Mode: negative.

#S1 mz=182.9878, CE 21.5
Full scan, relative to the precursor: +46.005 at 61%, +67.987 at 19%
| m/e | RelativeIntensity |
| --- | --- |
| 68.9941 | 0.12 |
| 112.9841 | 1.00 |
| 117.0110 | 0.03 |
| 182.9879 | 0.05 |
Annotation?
Likely inorganic or metal-containing ion. This scan alone may not settle the call. (p = 0.78). tR 644 s.

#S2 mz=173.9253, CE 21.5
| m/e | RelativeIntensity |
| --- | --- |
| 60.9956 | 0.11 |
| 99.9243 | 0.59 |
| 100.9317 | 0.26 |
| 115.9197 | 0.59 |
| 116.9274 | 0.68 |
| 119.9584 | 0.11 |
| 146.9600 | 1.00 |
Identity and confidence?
Likely inorganic or metal-containing ion. (p = 0.80). tR 644 s.

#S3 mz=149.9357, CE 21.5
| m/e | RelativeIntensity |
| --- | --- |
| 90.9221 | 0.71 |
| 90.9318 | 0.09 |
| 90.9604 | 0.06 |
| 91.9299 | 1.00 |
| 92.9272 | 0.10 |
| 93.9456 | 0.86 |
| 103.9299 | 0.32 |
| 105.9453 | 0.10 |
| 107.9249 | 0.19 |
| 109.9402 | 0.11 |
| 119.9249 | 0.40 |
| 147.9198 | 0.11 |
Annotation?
Likely inorganic or metal-containing ion. (p = 0.80). tR 645 s.

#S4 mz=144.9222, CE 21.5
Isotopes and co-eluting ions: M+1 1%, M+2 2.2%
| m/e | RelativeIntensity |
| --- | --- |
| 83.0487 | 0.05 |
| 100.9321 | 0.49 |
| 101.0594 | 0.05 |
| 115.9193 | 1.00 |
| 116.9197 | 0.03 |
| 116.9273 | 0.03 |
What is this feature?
Likely inorganic or metal-containing ion. (p = 0.80). tR 646 s.

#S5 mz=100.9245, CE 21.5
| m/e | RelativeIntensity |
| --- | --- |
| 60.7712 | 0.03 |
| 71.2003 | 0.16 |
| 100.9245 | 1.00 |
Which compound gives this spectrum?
Likely inorganic or metal-containing ion. This scan alone may not settle the call. (p = 0.77) The spectrum may be mixed. tR 647 s.

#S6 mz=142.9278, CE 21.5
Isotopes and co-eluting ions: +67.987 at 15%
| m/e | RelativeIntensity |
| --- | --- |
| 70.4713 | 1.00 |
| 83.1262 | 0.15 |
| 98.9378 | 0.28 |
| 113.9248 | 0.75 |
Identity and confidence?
Likely inorganic or metal-containing ion. This scan alone may not settle the call. (p = 0.78). tR 647 s.

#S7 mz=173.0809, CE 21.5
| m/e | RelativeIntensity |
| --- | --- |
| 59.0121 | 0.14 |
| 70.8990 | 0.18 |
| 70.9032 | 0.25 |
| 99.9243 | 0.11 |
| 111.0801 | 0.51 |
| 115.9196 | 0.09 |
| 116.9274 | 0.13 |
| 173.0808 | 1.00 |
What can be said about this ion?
Likely inorganic or metal-containing ion. This scan alone may not settle the call. (p = 0.78). tR 648 s.

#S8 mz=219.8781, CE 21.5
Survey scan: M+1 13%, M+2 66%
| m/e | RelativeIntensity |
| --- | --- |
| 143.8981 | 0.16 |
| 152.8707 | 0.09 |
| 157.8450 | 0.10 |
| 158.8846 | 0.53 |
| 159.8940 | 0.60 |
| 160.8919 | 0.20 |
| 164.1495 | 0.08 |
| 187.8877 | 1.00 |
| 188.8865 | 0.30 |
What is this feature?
Likely inorganic or metal-containing ion. (p = 0.80). tR 649 s.

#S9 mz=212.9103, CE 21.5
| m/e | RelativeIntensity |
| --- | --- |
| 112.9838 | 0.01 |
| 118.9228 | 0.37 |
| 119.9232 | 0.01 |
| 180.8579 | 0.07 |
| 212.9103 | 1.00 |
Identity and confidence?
Likely inorganic or metal-containing ion. (p = 0.80). tR 650 s.

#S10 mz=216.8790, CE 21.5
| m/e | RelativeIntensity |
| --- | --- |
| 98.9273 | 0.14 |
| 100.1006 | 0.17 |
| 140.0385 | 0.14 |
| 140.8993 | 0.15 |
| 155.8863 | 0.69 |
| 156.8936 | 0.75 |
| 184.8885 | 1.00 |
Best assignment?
Likely inorganic or metal-containing ion. (p = 0.80). tR 650 s.

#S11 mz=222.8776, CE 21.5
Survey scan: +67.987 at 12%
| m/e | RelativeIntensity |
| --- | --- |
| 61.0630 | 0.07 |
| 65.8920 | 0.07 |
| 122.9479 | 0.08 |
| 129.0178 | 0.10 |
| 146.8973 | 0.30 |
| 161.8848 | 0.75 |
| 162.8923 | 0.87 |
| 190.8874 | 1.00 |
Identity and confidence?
Likely inorganic or metal-containing ion. (p = 0.80). tR 652 s.

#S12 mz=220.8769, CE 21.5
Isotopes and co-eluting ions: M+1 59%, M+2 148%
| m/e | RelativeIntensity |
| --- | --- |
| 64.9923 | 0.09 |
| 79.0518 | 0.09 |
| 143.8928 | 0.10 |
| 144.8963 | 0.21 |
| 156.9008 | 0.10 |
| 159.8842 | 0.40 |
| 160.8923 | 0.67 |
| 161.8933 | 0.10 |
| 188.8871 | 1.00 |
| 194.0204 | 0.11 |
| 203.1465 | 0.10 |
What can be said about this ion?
Likely inorganic or metal-containing ion. (p = 0.80). tR 657 s.

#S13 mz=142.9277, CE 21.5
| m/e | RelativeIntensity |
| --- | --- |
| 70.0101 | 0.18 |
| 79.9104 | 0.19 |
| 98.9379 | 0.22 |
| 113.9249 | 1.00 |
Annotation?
Likely inorganic or metal-containing ion. (p = 0.80). tR 657 s.

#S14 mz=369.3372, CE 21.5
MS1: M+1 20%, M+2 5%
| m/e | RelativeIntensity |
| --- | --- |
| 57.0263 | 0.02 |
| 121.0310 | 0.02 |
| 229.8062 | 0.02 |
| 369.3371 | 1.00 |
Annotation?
Ion formula probably C23H45O3-. This scan alone may not settle the call. tR 658 s.

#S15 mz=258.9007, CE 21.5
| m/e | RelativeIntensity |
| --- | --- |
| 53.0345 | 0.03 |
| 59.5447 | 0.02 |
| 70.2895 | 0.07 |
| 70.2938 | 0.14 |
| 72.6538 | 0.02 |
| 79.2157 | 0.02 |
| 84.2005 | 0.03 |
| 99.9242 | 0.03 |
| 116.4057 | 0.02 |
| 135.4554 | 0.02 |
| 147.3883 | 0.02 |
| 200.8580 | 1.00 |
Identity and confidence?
Likely inorganic or metal-containing ion. This scan alone may not settle the call. (p = 0.78). tR 662 s.

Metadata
Sample origin: Solanum lycopersicum
Instrument: Thermo Q Exactive Plus Orbitrap
Sample metadata: material: roots; extract: isopropanol/chloroform/methanol lipid extraction; method: C30 reversed phase, negative mode; strain: Moneymaker; treatment: control (no waterlogging)
Data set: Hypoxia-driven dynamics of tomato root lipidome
